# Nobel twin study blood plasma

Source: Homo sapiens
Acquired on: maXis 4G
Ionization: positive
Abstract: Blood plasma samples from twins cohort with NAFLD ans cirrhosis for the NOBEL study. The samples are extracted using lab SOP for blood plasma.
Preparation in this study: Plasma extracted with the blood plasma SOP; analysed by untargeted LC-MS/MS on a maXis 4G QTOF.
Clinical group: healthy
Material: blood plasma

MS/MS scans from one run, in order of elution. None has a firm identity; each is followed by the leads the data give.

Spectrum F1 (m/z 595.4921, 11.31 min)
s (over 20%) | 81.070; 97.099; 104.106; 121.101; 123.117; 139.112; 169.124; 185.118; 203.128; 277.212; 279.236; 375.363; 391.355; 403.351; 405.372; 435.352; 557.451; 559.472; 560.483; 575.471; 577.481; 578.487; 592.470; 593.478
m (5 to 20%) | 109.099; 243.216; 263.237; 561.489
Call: Tentative composition C36H67O6+.

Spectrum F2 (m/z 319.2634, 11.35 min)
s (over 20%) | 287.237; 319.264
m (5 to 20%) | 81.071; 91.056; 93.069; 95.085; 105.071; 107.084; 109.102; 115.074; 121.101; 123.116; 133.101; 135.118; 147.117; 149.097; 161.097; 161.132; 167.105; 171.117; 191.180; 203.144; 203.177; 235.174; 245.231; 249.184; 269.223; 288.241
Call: Tentatively the lipid FA 20:4 methyl ester (C21H34O2, [M+H]+). This scan alone may not settle the call.
Annotated peaks: 319.264 = precursor | 287.237 = C20H31O+ | 249.184 = C16H25O2+ | 203.144 = C14H19O+ | 191.180 = C14H23+ | 171.117 = C13H15+ | 161.132 = C12H17+ | 161.097 = C11H13O+ | 149.097 = C10H13O+ | 147.117 = C11H15+ | 135.118 = C10H15+ | 133.101 = C10H13+ | 123.116 = C9H15+ | 121.101 = C9H13+ | 109.102 = C8H13+ | 95.085 = C7H11+ | 93.069 = C7H9+ | 81.071 = C6H9+

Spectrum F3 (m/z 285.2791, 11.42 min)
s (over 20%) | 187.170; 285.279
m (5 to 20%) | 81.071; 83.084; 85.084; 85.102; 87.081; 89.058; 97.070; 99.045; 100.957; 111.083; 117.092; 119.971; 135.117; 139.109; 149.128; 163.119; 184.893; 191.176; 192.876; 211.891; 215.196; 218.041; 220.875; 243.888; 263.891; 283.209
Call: The ion is C18H37O2+.

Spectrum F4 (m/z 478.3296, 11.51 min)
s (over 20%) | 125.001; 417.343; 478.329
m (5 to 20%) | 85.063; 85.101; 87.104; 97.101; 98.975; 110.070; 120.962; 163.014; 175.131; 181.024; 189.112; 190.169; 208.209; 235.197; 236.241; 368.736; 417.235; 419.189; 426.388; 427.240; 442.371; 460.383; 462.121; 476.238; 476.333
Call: The ion is C24H49NO6P+. This scan alone may not settle the call.

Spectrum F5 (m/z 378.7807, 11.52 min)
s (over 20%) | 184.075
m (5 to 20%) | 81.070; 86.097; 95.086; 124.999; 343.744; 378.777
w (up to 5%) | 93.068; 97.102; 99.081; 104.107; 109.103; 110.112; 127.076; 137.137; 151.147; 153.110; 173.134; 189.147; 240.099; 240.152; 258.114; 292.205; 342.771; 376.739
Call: Precursor loses H2O + NH3 to 343.744. Small ions: 86.097 C5H12N+, 81.070 C6H9+.

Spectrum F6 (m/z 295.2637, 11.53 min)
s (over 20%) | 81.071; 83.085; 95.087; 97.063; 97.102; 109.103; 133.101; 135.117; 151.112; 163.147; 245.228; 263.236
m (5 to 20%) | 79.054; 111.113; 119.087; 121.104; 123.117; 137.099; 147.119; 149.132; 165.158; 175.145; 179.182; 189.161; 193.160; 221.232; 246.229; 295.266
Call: The ion is C19H35O2+. This scan alone may not settle the call.

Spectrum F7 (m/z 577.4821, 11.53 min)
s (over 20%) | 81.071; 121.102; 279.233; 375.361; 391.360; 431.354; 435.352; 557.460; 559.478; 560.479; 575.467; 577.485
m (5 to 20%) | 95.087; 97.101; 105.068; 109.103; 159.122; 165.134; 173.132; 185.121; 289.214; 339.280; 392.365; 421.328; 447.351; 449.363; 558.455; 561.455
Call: The ion is C36H65O5+. This scan alone may not settle the call.

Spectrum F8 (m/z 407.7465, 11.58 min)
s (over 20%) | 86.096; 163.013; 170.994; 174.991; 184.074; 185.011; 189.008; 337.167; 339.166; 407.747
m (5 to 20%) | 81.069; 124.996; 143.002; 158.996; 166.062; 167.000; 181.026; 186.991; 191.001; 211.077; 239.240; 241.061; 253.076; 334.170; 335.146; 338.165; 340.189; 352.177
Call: Small ions: 86.096 C5H12N+.
